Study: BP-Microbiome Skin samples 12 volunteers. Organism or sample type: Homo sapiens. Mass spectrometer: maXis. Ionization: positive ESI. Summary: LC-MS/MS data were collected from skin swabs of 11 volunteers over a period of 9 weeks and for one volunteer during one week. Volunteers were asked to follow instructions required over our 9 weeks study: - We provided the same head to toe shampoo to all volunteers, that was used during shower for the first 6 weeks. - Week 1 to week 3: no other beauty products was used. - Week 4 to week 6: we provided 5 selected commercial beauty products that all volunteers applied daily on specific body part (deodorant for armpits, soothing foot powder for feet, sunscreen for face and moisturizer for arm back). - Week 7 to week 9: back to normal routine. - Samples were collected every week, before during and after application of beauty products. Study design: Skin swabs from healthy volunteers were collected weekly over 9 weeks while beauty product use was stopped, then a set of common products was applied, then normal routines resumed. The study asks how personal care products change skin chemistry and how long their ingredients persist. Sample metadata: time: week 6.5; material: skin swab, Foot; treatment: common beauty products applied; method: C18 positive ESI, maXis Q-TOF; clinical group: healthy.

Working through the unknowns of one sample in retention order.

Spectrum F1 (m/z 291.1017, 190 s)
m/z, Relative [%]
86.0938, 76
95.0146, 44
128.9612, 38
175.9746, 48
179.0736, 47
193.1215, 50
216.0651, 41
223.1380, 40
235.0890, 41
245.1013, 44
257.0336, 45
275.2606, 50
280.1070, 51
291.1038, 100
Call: Tentative composition C19H15O3+. This ion alone may not settle the call. Much of the strong signal is not assigned to this ion.

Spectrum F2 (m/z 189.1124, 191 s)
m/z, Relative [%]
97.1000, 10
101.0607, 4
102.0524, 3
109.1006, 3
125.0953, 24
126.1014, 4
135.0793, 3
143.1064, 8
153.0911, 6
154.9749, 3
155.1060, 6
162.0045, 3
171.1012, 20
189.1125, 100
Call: Tentatively Azelaic acid, O=C(O)CCCCCCCC(=O)O (C9H16O4, [M+H]+). Class: Fatty Acyls. Estimated probability 0.65.
Possible structures for C9H16O4 [M+H]+ (probability): Azelaic acid, O=C(O)CCCCCCCC(=O)O (65%); other (35%)

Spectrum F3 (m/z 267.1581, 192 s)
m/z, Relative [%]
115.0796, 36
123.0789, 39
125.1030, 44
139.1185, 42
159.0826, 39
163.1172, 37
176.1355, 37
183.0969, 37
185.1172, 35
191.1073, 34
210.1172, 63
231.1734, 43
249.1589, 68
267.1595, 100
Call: Tentative composition C15H23O4+. A better scan would help confirm this. Much of the strong signal is not assigned to this ion.
